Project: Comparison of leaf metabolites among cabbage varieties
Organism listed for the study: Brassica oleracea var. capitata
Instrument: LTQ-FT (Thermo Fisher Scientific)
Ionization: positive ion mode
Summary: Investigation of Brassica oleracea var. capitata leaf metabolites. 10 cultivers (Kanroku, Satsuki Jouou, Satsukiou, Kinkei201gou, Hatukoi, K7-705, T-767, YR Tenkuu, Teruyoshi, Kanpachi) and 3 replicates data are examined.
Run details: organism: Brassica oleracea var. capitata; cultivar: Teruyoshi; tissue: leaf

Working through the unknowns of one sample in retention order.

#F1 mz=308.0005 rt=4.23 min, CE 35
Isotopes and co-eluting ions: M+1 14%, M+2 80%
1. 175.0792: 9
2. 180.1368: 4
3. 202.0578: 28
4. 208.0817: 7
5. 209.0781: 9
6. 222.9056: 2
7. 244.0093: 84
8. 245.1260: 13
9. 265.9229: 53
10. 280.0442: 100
Likely inorganic or metal-containing ion. A better scan would help confirm this.

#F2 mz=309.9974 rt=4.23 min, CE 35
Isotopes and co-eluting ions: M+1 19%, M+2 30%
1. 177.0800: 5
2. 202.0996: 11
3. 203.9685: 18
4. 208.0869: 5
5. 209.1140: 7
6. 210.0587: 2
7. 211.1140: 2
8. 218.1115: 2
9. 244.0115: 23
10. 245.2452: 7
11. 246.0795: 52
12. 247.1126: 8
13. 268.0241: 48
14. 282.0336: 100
Likely inorganic or metal-containing ion. A better scan would help confirm this.

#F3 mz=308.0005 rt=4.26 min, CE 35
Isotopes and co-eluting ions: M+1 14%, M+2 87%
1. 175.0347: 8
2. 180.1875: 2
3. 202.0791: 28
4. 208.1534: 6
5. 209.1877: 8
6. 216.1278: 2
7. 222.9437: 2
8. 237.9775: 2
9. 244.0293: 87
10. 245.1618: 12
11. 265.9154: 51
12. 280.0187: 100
Likely inorganic or metal-containing ion. A better scan would help confirm this.

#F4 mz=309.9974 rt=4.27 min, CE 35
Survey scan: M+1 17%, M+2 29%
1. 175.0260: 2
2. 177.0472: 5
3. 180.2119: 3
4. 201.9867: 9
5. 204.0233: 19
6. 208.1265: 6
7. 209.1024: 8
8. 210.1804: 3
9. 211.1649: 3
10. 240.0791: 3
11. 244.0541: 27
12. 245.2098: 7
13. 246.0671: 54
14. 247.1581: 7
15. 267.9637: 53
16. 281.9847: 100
Likely inorganic or metal-containing ion.

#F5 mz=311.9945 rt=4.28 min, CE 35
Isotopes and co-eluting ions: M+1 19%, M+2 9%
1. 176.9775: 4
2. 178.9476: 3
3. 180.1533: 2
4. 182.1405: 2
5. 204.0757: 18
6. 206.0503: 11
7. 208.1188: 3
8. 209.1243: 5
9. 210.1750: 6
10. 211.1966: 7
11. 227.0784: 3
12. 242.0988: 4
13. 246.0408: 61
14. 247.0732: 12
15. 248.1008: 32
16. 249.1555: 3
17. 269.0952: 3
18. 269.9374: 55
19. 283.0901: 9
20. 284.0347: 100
Likely metal adduct ion. A better scan would help confirm this.

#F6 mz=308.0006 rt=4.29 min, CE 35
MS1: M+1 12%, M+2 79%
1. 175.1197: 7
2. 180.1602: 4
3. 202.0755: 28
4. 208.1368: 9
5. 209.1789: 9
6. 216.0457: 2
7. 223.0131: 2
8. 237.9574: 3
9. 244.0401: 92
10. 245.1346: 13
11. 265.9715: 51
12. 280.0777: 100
Likely inorganic or metal-containing ion. A better scan would help confirm this.

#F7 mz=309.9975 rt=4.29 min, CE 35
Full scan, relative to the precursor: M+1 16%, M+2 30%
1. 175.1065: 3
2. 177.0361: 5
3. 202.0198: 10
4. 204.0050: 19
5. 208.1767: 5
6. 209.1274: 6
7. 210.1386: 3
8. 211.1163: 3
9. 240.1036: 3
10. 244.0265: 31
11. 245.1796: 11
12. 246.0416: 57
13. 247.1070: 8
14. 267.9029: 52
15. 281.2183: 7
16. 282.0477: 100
Likely inorganic or metal-containing ion. A better scan would help confirm this.

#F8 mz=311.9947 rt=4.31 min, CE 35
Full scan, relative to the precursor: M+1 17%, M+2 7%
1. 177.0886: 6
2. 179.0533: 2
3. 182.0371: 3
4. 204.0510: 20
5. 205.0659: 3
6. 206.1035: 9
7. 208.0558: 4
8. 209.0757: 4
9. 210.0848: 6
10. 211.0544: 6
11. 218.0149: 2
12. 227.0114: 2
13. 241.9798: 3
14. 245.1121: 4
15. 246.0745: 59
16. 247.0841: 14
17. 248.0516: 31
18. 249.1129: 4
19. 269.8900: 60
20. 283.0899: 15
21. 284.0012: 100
Likely metal adduct ion. A better scan would help confirm this.

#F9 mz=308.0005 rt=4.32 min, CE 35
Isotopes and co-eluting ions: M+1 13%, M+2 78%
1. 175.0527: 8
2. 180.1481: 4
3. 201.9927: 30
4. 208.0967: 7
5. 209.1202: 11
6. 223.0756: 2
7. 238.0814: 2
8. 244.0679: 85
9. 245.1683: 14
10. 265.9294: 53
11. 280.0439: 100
Likely inorganic or metal-containing ion. A better scan would help confirm this.

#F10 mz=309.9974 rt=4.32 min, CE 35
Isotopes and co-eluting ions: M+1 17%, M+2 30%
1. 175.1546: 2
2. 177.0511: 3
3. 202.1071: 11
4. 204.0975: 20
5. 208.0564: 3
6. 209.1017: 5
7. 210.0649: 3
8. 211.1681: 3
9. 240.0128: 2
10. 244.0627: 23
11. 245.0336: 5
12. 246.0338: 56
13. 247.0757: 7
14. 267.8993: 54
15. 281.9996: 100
Likely inorganic or metal-containing ion. A better scan would help confirm this.

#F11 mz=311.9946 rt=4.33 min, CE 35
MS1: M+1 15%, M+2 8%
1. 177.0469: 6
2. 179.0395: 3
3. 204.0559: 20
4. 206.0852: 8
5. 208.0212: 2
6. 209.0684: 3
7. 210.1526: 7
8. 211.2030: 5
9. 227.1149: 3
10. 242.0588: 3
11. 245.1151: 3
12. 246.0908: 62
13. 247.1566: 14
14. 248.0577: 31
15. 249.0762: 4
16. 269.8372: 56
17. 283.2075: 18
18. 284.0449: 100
Likely metal adduct ion. A better scan would help confirm this.

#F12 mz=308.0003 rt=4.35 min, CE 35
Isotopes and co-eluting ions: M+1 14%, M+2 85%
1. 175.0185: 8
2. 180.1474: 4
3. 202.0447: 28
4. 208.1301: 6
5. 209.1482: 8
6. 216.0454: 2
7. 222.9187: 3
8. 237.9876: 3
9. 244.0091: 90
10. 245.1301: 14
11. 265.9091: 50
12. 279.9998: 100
Likely inorganic or metal-containing ion. A better scan would help confirm this.

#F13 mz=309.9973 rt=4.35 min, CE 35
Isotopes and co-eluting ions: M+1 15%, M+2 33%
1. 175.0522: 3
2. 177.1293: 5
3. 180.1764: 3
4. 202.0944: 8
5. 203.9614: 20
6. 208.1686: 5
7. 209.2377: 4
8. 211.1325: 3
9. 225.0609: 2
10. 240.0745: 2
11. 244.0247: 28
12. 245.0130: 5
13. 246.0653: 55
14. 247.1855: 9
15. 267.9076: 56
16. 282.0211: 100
Likely inorganic or metal-containing ion. A better scan would help confirm this.

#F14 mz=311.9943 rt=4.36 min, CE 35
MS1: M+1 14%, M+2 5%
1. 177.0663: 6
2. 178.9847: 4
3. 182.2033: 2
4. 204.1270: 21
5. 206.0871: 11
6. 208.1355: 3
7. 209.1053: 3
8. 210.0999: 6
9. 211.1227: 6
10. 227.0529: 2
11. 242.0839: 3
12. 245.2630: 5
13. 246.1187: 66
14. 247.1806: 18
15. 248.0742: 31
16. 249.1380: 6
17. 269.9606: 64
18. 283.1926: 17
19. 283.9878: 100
Likely metal adduct ion. A better scan would help confirm this.

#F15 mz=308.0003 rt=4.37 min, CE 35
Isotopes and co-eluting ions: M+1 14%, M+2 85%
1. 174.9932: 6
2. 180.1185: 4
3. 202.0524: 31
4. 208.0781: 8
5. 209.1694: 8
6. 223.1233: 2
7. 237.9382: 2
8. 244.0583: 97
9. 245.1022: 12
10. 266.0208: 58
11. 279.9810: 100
Likely inorganic or metal-containing ion. A better scan would help confirm this.

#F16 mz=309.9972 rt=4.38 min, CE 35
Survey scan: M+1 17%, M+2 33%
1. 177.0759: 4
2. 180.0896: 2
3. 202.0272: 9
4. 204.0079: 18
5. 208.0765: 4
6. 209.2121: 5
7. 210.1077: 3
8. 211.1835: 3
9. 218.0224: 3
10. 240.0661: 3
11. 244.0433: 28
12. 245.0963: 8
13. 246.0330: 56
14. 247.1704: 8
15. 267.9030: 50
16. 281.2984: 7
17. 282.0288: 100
Likely inorganic or metal-containing ion. A better scan would help confirm this.
